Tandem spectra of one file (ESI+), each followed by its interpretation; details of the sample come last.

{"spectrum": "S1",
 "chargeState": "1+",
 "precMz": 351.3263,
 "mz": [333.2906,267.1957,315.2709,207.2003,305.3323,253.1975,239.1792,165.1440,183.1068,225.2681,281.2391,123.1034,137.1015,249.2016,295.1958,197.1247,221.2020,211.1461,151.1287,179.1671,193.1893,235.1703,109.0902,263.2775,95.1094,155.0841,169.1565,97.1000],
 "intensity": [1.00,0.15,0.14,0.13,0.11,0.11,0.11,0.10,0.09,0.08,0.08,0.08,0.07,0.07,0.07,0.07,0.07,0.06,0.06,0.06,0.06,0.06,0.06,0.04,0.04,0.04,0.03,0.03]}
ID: The ion is C23H43O2+. A better scan would help confirm this. Much of the strong signal is not assigned to this ion. Retention 32.2 min.

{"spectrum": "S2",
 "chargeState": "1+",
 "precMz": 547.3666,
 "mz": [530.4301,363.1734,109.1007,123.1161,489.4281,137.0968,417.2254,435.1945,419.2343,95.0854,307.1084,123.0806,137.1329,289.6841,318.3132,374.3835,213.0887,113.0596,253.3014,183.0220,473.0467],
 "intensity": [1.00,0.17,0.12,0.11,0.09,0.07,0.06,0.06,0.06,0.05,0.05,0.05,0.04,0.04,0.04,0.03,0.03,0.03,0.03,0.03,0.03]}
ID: Fragments with one fitting formula: 123.1161 C9H15+, 109.1007 C8H13+, 95.0854 C7H11+. Retention 32.2 min.

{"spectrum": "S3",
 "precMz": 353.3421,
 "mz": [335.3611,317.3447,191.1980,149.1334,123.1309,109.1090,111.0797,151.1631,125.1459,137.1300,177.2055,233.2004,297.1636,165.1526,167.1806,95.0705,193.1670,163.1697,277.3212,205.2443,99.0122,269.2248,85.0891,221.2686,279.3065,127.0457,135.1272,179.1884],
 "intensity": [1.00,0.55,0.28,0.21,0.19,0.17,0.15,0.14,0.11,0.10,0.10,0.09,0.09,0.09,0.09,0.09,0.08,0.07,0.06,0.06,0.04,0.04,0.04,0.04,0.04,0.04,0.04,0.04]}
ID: The ion is C23H45O2+. A better scan would help confirm this. Much of the strong signal is not assigned to this ion. Retention 32.2 min.

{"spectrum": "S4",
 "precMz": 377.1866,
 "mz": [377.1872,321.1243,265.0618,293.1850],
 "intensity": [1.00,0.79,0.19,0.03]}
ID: Tentative composition C21H30O4P+. Class: Organic phosphoric acids and derivatives. Retention 32.3 min.
Chance of each structure for C21H29O4P [M+H]+: bis(4-tert-butylphenyl) methyl phosphate, COP(=O)(Oc1ccc(C(C)(C)C)cc1)Oc1ccc(C(C)(C)C)cc1, p=0.21 | bis(2-tert-butylphenyl) methyl phosphate, COP(=O)(Oc1ccccc1C(C)(C)C)Oc1ccccc1C(C)(C)C, p=0.04 | other, p=0.75
Peak formulas, by exact mass: 265.0618 C13H14O4P+ | 321.1243 C17H22O4P+ (loss of C4H8) | 377.1872 C21H30O4P+ (precursor)

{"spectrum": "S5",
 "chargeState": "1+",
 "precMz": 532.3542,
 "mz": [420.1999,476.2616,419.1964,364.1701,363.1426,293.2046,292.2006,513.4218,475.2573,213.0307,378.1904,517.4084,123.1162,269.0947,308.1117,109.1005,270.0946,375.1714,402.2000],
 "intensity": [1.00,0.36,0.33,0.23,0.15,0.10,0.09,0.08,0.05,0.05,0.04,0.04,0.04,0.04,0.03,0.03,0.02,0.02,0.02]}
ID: Tentative composition C31H51NO4P+. This ion alone may not settle the call. Retention 32.3 min.

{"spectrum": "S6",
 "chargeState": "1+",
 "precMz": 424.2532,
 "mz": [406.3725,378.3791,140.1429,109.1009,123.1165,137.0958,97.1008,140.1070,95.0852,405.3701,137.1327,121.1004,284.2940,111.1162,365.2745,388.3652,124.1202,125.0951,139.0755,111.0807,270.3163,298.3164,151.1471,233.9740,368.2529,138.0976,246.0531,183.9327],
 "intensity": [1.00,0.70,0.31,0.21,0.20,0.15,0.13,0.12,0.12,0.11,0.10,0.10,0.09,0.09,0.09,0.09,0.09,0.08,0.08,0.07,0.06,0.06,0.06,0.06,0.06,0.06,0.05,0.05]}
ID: Fragments with one fitting formula: 151.1471 C11H19+, 140.1429 C9H18N+, 140.1070 C8H14NO+, 137.1327 C10H17+, 123.1165 C9H15+, 121.1004 C9H13+, 111.1162 C8H15+, 111.0807 C7H11O+, 109.1009 C8H13+, 97.1008 C7H13+, 95.0852 C7H11+. Retention 32.7 min.

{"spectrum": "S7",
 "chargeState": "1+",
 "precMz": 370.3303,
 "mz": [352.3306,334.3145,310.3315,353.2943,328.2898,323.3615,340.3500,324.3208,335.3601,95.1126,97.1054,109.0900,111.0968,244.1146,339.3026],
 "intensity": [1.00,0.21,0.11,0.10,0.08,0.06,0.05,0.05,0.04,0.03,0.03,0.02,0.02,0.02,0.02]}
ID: Tentative composition C22H44NO3+. Much of the strong signal is not assigned to this ion. Retention 32.8 min.

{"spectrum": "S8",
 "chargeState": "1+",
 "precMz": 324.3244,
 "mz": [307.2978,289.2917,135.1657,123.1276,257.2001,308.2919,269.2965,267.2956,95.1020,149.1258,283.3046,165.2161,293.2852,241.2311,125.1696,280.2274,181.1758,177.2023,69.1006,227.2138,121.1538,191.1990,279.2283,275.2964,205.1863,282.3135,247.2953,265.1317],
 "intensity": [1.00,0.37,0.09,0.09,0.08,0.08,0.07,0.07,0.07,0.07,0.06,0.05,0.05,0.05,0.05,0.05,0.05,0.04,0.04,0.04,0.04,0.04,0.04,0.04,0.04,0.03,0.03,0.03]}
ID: Tentative composition C21H42NO+. Retention 32.8 min.
Peak formulas, by exact mass: 307.2978 C21H39O+ (loss of NH3)

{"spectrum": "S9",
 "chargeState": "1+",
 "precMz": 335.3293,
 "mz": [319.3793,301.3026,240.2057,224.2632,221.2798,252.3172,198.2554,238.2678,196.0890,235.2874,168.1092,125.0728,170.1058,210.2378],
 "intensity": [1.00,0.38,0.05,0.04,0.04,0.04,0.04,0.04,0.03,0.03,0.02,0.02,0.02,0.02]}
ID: The ion is C23H43O+. A better scan would help confirm this. Much of the strong signal is not assigned to this ion. Retention 32.9 min.

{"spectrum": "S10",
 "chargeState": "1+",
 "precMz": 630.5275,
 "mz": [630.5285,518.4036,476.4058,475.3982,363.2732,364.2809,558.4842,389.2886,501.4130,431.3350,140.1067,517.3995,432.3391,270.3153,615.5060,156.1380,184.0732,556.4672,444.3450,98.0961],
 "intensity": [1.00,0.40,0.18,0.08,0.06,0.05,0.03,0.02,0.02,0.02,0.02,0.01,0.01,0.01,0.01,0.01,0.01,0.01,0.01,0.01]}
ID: Candidate ion formulas, none certain: C36H72NO7+ 0.81. Under C36H72NO7+: fragment formulas: 518.4036 C28H56NO7+, 501.4130 C29H57O6+, 475.3982 C27H55O6+, 431.3350 C24H47O6+, 389.2886 C21H41O6+, 363.2732 C19H39O6+. Retention 32.9 min.

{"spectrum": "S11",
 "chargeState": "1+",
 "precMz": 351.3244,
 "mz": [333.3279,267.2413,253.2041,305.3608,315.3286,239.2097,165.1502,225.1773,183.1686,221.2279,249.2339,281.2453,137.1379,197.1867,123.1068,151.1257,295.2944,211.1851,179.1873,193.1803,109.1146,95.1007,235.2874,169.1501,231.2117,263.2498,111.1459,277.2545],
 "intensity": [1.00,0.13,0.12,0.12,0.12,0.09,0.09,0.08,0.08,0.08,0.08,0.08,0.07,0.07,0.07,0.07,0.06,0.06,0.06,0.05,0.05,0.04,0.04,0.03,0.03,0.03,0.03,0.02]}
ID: The ion is C23H43O2+. A better scan would help confirm this. Much of the strong signal is not assigned to this ion. Retention 33.3 min.

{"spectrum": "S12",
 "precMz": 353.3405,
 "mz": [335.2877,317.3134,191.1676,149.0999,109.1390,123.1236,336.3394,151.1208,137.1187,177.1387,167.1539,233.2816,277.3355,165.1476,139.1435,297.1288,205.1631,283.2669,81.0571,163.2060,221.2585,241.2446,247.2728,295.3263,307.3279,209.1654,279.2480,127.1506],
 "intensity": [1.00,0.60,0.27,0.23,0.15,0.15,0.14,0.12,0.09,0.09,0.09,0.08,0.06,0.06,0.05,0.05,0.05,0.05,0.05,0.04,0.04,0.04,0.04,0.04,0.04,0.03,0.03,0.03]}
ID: The ion is C23H45O2+. A better scan would help confirm this. Much of the strong signal is not assigned to this ion. Retention 33.4 min.

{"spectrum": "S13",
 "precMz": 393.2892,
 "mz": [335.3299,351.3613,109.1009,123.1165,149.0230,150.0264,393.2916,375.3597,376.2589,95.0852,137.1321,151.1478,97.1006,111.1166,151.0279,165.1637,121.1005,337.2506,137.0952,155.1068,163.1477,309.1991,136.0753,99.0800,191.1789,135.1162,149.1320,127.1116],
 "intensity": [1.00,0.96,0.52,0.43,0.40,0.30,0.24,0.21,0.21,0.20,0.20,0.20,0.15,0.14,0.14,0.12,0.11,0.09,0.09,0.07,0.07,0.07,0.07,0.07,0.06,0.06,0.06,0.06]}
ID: Fragments with one fitting formula: 165.1637 C12H21+, 163.1477 C12H19+, 155.1068 C9H15O2+, 151.1478 C11H19+, 149.1320 C11H17+, 137.1321 C10H17+, 135.1162 C10H15+, 127.1116 C8H15O+, 123.1165 C9H15+, 121.1005 C9H13+, 111.1166 C8H15+, 109.1009 C8H13+, 97.1006 C7H13+, 95.0852 C7H11+. Retention 33.4 min.

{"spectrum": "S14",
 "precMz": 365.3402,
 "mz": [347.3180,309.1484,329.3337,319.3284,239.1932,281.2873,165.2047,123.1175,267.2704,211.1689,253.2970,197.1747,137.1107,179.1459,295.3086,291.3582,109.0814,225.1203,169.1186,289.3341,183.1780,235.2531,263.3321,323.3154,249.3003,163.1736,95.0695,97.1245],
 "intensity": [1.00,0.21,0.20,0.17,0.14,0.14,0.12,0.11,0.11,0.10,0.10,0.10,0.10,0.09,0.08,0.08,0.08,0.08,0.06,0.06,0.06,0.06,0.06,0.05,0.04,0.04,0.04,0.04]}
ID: The ion is C24H45O2+. A better scan would help confirm this. Much of the strong signal is not assigned to this ion. Retention 33.4 min.

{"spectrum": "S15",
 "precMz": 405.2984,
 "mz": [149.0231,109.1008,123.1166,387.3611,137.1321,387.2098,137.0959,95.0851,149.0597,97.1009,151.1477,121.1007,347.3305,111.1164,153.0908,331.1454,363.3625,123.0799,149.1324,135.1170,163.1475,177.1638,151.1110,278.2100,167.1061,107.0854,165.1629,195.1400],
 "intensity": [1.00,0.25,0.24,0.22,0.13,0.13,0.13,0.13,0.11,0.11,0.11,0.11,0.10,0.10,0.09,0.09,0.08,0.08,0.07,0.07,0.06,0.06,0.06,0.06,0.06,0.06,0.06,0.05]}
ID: Likely formula C25H40O4 ([M+H]+, ion C25H41O4+). Retention 33.5 min.
Peak formulas, by exact mass: 95.0851 C7H11+ | 97.1009 C7H13+ | 107.0854 C8H11+ | 109.1008 C8H13+ | 111.1164 C8H15+ | 121.1007 C9H13+ | 123.0799 C8H11O+ | 123.1166 C9H15+ | 135.1170 C10H15+ | 137.0959 C9H13O+ | 137.1321 C10H17+ | 149.0231 C8H5O3+ | 149.0597 C9H9O2+ | 149.1324 C11H17+ | 151.1110 C10H15O+ | 151.1477 C11H19+ | 153.0908 C9H13O2+ | 163.1475 C12H19+ | 165.1629 C12H21+ | 167.1061 C10H15O2+ | 177.1638 C13H21+

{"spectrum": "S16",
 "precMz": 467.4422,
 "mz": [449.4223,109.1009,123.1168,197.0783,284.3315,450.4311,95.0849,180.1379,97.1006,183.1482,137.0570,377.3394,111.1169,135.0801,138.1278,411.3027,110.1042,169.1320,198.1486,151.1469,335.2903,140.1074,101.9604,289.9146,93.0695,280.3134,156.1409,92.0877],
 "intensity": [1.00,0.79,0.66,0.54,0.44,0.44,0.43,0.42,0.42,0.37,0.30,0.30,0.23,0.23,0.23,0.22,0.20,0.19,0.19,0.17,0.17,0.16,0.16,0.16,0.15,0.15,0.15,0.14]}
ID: Fragments with one fitting formula: 151.1469 C11H19+, 140.1074 C8H14NO+, 138.1278 C9H16N+, 123.1168 C9H15+, 111.1169 C8H15+, 109.1009 C8H13+, 97.1006 C7H13+, 95.0849 C7H11+, 93.0695 C7H9+. Retention 33.6 min.

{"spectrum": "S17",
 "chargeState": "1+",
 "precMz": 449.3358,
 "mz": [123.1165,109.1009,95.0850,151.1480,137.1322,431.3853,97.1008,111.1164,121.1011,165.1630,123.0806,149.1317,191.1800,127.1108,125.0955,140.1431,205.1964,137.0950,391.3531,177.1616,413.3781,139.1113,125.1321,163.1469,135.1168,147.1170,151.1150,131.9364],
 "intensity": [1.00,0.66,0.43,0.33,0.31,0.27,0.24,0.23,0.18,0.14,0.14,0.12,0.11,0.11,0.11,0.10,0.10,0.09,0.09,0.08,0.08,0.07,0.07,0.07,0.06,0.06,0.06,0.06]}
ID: Candidate ion formulas, none certain: C26H45N2O4+ 0.69. If right, neutral C26H44N2O4, [M+H]+. Under C26H45N2O4+: fragments: 191.1800 C14H23+, 165.1630 C12H21+, 163.1469 C12H19+, 151.1480 C11H19+, 149.1317 C11H17+, 147.1170 C11H15+, 140.1431 C9H18N+, 139.1113 C9H15O+, 137.1322 C10H17+, 137.0950 C9H13O+, 135.1168 C10H15+, 127.1108 C8H15O+, 125.1321 C9H17+, 125.0955 C8H13O+, 123.1165 C9H15+, 123.0806 C8H11O+, 121.1011 C9H13+, 111.1164 C8H15+, 109.1009 C8H13+, 97.1008 C7H13+, 95.0850 C7H11+. Retention 33.8 min.

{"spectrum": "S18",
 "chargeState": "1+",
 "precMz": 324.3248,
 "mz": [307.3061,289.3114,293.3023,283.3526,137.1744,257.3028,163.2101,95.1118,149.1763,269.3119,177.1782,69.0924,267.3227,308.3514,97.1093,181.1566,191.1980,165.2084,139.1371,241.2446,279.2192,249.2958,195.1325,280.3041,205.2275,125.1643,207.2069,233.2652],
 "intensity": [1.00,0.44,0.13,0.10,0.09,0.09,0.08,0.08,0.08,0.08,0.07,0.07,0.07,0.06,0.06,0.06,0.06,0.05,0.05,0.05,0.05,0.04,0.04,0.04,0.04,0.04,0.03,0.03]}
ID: Tentative composition C21H42NO+. A better scan would help confirm this. Much of the strong signal is not assigned to this ion. Retention 33.9 min.

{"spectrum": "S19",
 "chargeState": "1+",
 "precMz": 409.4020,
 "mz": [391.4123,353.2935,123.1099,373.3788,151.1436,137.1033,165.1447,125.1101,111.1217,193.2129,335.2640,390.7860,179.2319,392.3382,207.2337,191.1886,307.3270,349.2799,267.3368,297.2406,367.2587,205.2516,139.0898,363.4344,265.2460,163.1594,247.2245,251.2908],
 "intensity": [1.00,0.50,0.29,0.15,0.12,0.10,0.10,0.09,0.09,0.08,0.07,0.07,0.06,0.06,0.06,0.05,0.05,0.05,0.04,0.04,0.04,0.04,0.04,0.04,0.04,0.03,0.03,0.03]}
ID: The ion is C27H53O2+. A better scan would help confirm this. Much of the strong signal is not assigned to this ion. Retention 33.9 min.

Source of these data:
Sample origin: Homo sapiens
Acquired on: LTQ Orbitrap Velos
Run details: treatment: mock infection; method: lipidomics, positive mode, HSS T3 column, LTQ Orbitrap Velos; material: primary human microvascular endothelial cells; time: 0 h; extract: MPLEx chloroform phase (lipids)
Data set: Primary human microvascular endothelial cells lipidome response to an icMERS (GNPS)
